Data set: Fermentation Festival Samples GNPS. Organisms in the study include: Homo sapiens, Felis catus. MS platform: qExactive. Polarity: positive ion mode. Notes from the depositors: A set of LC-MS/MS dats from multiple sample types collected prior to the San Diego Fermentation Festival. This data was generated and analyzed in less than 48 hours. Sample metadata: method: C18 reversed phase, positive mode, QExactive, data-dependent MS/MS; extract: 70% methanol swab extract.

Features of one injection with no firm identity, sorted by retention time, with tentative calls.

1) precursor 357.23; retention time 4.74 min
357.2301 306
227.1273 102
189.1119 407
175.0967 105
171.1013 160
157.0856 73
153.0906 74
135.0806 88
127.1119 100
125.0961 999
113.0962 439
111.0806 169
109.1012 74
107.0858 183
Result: Small ions: 157.0856 C8H13O3+, 135.0806 C9H11O+, 127.1119 C8H15O+, 125.0961 C8H13O+, 113.0962 C7H13O+, 111.0806 C7H11O+, 109.1012 C8H13+, 107.0858 C8H11+.

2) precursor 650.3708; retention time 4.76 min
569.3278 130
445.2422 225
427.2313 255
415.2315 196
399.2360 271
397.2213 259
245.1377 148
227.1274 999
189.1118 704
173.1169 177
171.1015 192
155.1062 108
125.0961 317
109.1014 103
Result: Small ions: 173.1169 C9H17O3+, 171.1015 C9H15O3+, 125.0961 C8H13O+, 109.1014 C8H13+.

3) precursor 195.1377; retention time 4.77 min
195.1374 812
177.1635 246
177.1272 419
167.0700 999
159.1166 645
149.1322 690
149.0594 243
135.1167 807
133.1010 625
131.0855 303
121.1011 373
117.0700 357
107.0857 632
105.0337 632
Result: Small ions: 149.1322 C11H17+, 135.1167 C10H15+, 133.1010 C10H13+, 121.1011 C9H13+, 107.0857 C8H11+.

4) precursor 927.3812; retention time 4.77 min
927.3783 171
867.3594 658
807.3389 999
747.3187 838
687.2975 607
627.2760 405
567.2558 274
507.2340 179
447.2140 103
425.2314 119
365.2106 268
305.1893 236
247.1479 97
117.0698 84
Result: Small ions: 117.0698 C9H9+.

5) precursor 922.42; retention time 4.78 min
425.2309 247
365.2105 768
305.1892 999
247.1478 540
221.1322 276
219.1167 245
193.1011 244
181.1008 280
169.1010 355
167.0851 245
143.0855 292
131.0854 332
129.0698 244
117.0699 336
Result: Small ions: 169.1010 C13H13+, 143.0855 C11H11+, 131.0854 C10H11+, 129.0698 C10H9+, 117.0699 C9H9+.

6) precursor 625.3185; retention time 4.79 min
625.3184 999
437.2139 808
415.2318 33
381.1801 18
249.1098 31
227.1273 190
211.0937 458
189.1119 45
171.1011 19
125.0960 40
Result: Not annotated.

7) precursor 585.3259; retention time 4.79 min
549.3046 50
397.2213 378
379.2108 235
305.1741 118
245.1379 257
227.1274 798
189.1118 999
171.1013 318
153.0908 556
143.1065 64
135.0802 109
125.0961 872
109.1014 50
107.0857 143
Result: Small ions: 171.1013 C9H15O3+, 143.1065 C8H15O2+, 135.0802 C9H11O+, 125.0961 C8H13O+, 107.0857 C8H11+.

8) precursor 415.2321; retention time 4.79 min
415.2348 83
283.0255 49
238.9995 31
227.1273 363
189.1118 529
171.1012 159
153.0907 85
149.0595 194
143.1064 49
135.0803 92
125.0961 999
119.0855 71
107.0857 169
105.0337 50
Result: Small ions: 135.0803 C9H11O+, 125.0961 C8H13O+, 119.0855 C9H11+, 107.0857 C8H11+.

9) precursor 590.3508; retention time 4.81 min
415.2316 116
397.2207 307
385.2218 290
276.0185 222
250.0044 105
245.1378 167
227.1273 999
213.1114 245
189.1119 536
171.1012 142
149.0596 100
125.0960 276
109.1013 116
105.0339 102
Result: Small ions: 125.0960 C8H13O+, 109.1013 C8H13+.

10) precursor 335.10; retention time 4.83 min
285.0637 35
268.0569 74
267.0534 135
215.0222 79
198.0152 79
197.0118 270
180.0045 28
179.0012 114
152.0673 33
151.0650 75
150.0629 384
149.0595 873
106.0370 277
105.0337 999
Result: Not annotated.

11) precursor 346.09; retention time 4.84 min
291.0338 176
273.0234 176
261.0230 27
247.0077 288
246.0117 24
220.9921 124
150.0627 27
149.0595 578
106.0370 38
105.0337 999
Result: Unknown.

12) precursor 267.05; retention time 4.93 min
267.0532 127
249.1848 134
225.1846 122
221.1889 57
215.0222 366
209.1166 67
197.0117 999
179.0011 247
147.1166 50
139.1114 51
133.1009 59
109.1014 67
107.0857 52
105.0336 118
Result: No confident match or formula.

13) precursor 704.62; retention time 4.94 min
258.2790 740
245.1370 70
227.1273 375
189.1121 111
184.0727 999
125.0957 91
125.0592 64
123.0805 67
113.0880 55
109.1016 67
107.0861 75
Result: Small ions: 123.0805 C8H11O+, 109.1016 C8H13+, 107.0861 C8H11+.

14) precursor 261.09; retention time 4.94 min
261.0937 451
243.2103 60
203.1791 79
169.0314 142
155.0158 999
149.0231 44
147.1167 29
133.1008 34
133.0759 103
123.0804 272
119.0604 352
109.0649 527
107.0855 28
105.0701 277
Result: Small ions: 133.0759 C8H9N2+, 123.0804 C8H11O+, 119.0604 C7H7N2+, 109.0649 C7H9O+, 105.0701 C8H9+.

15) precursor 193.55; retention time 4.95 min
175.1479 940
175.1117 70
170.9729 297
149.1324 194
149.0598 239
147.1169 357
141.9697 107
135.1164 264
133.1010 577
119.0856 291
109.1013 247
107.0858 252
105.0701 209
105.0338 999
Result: No confident match or formula.
